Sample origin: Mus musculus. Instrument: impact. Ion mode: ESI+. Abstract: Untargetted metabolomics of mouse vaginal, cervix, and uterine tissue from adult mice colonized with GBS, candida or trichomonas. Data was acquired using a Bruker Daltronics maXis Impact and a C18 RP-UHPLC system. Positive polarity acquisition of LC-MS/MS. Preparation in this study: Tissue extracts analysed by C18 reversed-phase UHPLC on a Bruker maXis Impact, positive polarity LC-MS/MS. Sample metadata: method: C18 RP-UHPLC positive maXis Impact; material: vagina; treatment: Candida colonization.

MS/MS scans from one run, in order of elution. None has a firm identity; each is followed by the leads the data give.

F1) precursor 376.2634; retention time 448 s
[86.0602,201] = C4H8NO+, [117.0686,234], [119.0859,441] = C9H11+, [120.0899,48], [129.0700,53] = C10H9+, [131.0851,240] = C10H11+, [143.0834,46], [145.1008,1000] = C11H13+, [146.1050,136], [157.0987,60], [159.1164,495] = C12H15+, [160.1194,61], [171.1190,48], [185.1325,93] = C14H17+, [376.2647,94] = precursor
What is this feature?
Ion formula probably C26H34NO+.

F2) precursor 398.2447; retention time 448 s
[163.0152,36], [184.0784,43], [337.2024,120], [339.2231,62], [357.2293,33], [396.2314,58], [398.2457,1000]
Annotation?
Ion formula C26H33NNaO+; adduct and structure open. Another ion of the same compound would help confirm this.

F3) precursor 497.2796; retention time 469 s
[104.1057,34], [158.9643,29], [180.9571,33], [184.0759,53], [198.9658,74], [216.9776,70] = C5H3N3O5S+•, [258.0424,101] = C10H12NO5S+, [261.1555,45] = C10H21N4O4+, [264.2682,152] = C18H34N+, [270.1660,39], [322.3460,87], [323.3467,43], [340.3499,33], [341.3620,33], [362.2608,282] = C21H36N3S+, [362.7613,136], [371.2667,482], [371.7652,203], [372.2733,49] = C20H38NO5+, [380.2712,155] = C21H38N3OS+, [380.7674,51], [382.7678,39], [392.2833,32], [441.2140,259] = C20H33N4O5S+ loss of C4H8, [442.2187,65], [497.2798,1000] = precursor
Best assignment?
Tentatively Cc1c(C)c(S(=O)(=O)NC(N)=NCCCC(N)C(=O)OC(C)(C)C)c(C)c2c1OC(C)(C)CC2 (C24H40N4O5S, [M+H]+). This scan alone may not settle the call.
Possible structures for C24H40N4O5S [M+H]+ (probability): Cc1c(C)c(S(=O)(=O)NC(N)=NCCCC(N)C(=O)OC(C)(C)C)c(C)c2c1OC(C)(C)CC2 (53%); something else (47%)

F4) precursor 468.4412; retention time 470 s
[85.0645,63] = C5H9O+, [102.0909,109] = C5H12NO+, [311.2937,567] = C20H39O2+, [312.2964,133], [328.3197,112] = C20H42NO2+, [368.3519,1000] = C23H46NO2+, [369.3554,281], [468.4427,562] = precursor
Which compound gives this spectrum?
[M+H]+ of C29H57NO3; a weak lead is CCCCCCCCCCCCCCCCCC(=O)OCCN1C(C)(C)CC(O)CC1(C)C or something close to it. Likely class: Fatty Acyls.
Possible structures for C29H57NO3 [M+H]+ (probability): CCCCCCCCCCCCCCCCCC(=O)OCCN1C(C)(C)CC(O)CC1(C)C (63%); something else (37%)

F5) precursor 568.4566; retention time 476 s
[102.0908,80] = C5H12NO+, [123.1166,173] = C9H15+, [311.2946,204] = C20H39O2+, [312.2983,59], [368.3519,1000] = C23H46NO2+, [369.3564,235], [394.3658,61] = C25H48NO2+, [568.4578,298] = precursor
What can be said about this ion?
C33H62NO6+; most likely C33H61NO6 as [M+H]+. No structure assigned.
Possible structures for C33H61NO6 [M+H]+ (probability): CCCCCCCCCCCCCCCCCC(=O)OCCN1C(C)(C)CC(OC(=O)CCC(=O)O)CC1(C)C (in silico) (21%); something else (79%)

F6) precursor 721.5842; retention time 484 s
[146.9816,52], [184.0729,1000], [185.0763,63], [203.1787,50] = C15H23+, [279.2685,47] = C19H35O+, [361.2729,350] = C23H37O3+, [362.2770,51], [364.2626,61] = C25H34NO+, [542.4900,224], [543.4938,63], [577.5106,46], [583.5103,43], [666.4832,228], [667.4843,45]
What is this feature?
A weak lead: PC O-31:1, C39H78NO7P, [M+NH4]+.

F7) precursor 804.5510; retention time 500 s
[86.0966,115] = C5H12N+, [146.9814,1000] = C2H5NaO4P+, [164.9920,74] = C2H7NaO5P+, [184.0729,292], [465.2388,59], [599.5034,197] = C39H67O4+, [600.5067,90], [601.5140,50] = C37H70NaO4+, [603.5352,74] = C39H71O4+, [621.4852,541], [622.4896,221], [623.4990,146], [624.5032,44], [625.5161,151], [745.4780,460] = C41H71NaO8P+ loss of C3H9N, [746.4817,218], [747.4911,146] = C41H73NaO8P+ loss of C3H7N, [748.4938,43], [749.5101,150], [750.5134,43], [804.5518,692] = precursor
Identity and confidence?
A weak lead: PC 36:4, C44H80NO8P, [M+Na]+.

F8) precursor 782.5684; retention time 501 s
[146.9814,171], [184.0729,1000], [185.0761,60], [599.5015,47] = C39H67O4+, [723.4915,47] = C41H72O8P+ loss of C3H9N, [780.5508,64], [782.5678,145] = precursor
Annotation?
Ion formula probably C44H81NO8P+. Likely class: Glycerophospholipids.

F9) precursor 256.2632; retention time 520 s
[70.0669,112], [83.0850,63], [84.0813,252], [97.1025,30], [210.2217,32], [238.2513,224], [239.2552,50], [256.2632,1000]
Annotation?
Ion formula C16H34NO+; adduct and structure open. This scan alone may not settle the call.

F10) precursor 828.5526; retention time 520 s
[86.0975,131], [146.9810,640] = C2H5NaO4P+, [184.0730,993], [305.9792,68], [513.2391,51] = C27H39NaO6P+, [623.5026,207], [624.5045,106], [645.4846,1000], [646.4891,434], [647.4915,95], [649.5149,94], [650.5887,40], [769.4768,792] = C43H71NaO8P+ loss of C3H9N, [770.4821,371], [771.4852,109], [773.5113,99], [774.5150,52], [828.5504,960] = precursor
Identity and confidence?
Ion formula probably C46H80NNaO8P+.

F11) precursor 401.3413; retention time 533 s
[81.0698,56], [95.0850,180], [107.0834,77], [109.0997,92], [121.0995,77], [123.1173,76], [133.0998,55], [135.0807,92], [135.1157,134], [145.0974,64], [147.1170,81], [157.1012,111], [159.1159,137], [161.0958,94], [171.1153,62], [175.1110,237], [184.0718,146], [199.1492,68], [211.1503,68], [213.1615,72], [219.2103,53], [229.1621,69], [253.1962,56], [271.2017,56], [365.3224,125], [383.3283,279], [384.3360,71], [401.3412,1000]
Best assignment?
By mass alone: 159.1159 C12H15+, 157.1012 C12H13+, 147.1170 C11H15+, 135.0807 C9H11O+, 123.1173 C9H15+, 95.0850 C7H11+, 81.0698 C6H9+.

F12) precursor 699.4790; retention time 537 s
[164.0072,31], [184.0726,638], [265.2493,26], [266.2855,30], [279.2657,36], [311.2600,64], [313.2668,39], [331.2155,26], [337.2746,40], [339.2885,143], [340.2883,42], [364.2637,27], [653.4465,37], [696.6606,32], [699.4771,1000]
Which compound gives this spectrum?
A weak lead: PC 30:4, C38H68NO8P, [M+H]+. The selected precursor is its M+1 isotope peak.

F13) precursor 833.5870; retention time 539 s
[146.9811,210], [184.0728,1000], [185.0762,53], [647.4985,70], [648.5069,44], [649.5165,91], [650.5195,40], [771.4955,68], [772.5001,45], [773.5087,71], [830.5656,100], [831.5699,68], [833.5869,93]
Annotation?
Probably PC 40:7, C48H82NO8P, as [M+H]+. The selected precursor is its M+1 isotope peak.

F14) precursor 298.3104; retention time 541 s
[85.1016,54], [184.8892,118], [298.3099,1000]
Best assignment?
Ion formula probably C19H40NO+.

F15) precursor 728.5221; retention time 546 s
[86.0975,94], [146.9813,999] = C2H5NaO4P+, [164.9916,65] = C2H7NaO5P+, [184.0723,723], [211.2043,45] = C14H27O+, [337.2761,47], [339.2885,211] = C21H39O3+, [340.2908,71], [361.2753,63], [362.2758,52], [523.4715,388], [524.4779,143], [525.4786,41], [542.4923,45], [543.4938,43], [544.5046,103] = C34H67NNaO2+, [545.4544,467], [546.4553,173], [585.5288,88], [666.4859,59], [668.5000,110], [669.4461,540] = C35H67NaO8P+ loss of C3H9N, [670.4491,253], [671.4507,58], [725.5527,62], [728.5165,1000] = precursor
Annotation?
C38H76NNaO8P+; most likely C38H76NO8P as [M+Na]+. No structure assigned.

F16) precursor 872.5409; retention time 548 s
[146.9804,117] = C3HNO6+•, [184.0729,110], [599.5052,82], [600.5096,51], [621.4839,325], [622.4930,153], [745.4777,406], [746.4824,184], [747.4844,59], [804.5515,1000], [805.5564,556] = C46H80NO8P+•, [806.5667,103]
Annotation?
Ion formula probably C47H80NNaO10P+. Another ion of the same compound would help confirm this.

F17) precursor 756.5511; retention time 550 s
[86.0964,92] = C5H12N+, [146.9814,792], [164.9920,60], [184.0728,1000], [185.0753,42], [549.4882,107] = C35H65O4+, [551.5048,218], [552.5053,56], [571.4706,172] = C37H63O4+, [572.4729,71], [573.4865,216] = C37H65O4+, [574.4885,75], [695.4622,194], [696.4614,95], [697.4782,268] = C39H70O8P+ loss of C3H9N, [698.4813,118], [754.5357,267], [756.5525,431] = precursor
Which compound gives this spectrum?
C42H79NO8P+; most likely C42H78NO8P as [M+H]+. No structure assigned. Likely class: Glycerophospholipids.

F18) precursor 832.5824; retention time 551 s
[86.0966,143] = C5H12N+, [146.9814,805] = C2H5NaO4P+, [164.9918,60] = C2H7NaO5P+, [184.0730,686], [185.0755,43], [207.9980,50] = C3H8NNaO6P+, [341.3040,68] = C21H41O3+, [489.2368,38] = C25H39NaO6P+, [625.5224,78], [626.5229,42] = C35H74NNaO4P+, [627.5320,149], [628.5372,59], [646.4869,41], [647.5004,392], [648.5020,173], [649.5164,777], [650.5214,303], [651.5247,130], [652.5345,38], [771.4911,346], [772.4966,165], [773.5094,645] = C43H75NaO8P+ loss of C3H9N, [774.5144,323] = C43H76NaO8P+•, [775.5203,107], [829.5578,35], [830.5679,507], [832.5823,1000] = precursor
Annotation?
Ion formula probably C46H84NNaO8P+. Likely class: Glycerophospholipids.

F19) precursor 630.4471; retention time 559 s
[104.1071,296] = C5H14NO+, [146.9821,131] = C2H5NaO4P+, [425.4005,81], [571.3738,1000] = C29H57NaO7P+ loss of C3H9N, [572.3772,317], [573.3812,65], [630.4467,334] = precursor
Best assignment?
Probably LPC 24:0, C32H66NO7P, as [M+Na]+.
